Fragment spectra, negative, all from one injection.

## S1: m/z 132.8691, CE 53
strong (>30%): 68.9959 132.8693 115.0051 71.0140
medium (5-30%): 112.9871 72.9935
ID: Unknown. The spectrum may be mixed. RT = 30.8 min

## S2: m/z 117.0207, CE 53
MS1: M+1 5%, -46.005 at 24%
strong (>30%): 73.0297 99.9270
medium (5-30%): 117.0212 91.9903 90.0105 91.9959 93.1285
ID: Losses from the precursor: HCN to 90.0105. Low-mass fragments fit 73.0297 C3H5O2-. RT = 31.0 min

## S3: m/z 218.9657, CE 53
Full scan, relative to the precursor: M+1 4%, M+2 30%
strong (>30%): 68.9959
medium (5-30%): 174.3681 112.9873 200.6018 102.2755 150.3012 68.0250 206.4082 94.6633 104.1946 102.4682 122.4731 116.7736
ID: Best ion formula, uncertain: C3H2ClF6O2-. A better scan would help confirm this. Some main peaks are unassigned, so the spectrum may be mixed. RT = 30.8 min

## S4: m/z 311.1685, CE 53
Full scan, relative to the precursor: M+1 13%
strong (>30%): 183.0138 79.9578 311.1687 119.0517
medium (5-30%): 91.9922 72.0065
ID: Composition C17H27O3S-; not identified further. A better scan would help confirm this. RT = 30.6 min

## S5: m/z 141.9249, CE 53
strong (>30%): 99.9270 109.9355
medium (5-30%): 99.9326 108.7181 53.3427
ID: Likely inorganic or metal-containing ion. (p = 0.80). RT = 30.9 min

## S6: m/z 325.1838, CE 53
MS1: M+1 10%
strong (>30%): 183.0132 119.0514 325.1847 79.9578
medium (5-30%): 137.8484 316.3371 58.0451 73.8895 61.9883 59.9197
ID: Composition C18H29O3S-; not identified further. A better scan would help confirm this. RT = 30.9 min

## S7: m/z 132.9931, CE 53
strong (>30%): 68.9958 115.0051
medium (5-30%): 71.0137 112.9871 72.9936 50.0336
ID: Low-mass fragments fit 71.0137 C3H3O2-. The spectrum may be mixed. RT = 30.7 min

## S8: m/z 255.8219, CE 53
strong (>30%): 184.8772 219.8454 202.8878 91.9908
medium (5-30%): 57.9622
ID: Likely inorganic or metal-containing ion. (p = 0.65). RT = 30.7 min

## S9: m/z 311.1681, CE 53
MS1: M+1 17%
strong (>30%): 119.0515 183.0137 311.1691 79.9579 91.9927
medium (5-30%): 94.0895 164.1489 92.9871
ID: Composition C17H27O3S-; not identified further. A better scan would help confirm this. RT = 31.0 min

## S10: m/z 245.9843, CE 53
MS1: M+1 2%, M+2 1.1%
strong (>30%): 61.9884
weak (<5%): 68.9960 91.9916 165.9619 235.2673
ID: Formula candidates: C4H9NO7PS-, score 0.22. RT = 31.0 min

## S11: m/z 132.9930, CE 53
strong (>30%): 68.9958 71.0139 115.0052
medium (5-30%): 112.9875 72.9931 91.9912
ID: Low-mass fragments fit 71.0139 C3H3O2-. The spectrum may be mixed. RT = 31.0 min

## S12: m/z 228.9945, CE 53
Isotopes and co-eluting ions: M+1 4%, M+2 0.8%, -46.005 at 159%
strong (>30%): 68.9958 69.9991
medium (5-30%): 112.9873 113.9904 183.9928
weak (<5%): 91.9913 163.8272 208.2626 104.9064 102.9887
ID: Composition C4H3F6O4-; not identified further. Likely class: Organooxygen compounds. A better scan would help confirm this. (p = 0.96). RT = 31.0 min.
Annotated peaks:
  68.9958: CF3-

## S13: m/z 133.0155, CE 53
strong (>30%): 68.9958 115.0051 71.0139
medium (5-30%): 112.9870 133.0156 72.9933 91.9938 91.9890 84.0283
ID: Best ion formula, uncertain: C5HN4O-. A better scan would help confirm this. The spectrum may be mixed. RT = 30.7 min

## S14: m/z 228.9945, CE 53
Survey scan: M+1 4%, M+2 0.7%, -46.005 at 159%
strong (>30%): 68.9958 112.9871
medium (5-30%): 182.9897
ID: Best ion formula, uncertain: C4H3F6O4-. (p = 0.84). RT = 30.8 min.
Annotated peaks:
  68.9958: CF3-
  182.9897: C3HF6O2-

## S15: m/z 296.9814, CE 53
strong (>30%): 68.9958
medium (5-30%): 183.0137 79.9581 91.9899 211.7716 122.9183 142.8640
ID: Best ion formula, uncertain: C5H4F6NaO6-. Another ion of the same compound would help confirm this. RT = 30.8 min

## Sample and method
Species: Mus musculus
MS platform: Thermo Q Exactive Orbitrap
Run details: dose: 3 µg per mouse; material: duodenum intestinal content; treatment: intracerebroventricular leptin; time: 4 h after injection; chromatography: HILIC; Merck SeQuant ZIC-HILIC (150 x 2.1 mm, 5 µm); treatment group: Leptin
Data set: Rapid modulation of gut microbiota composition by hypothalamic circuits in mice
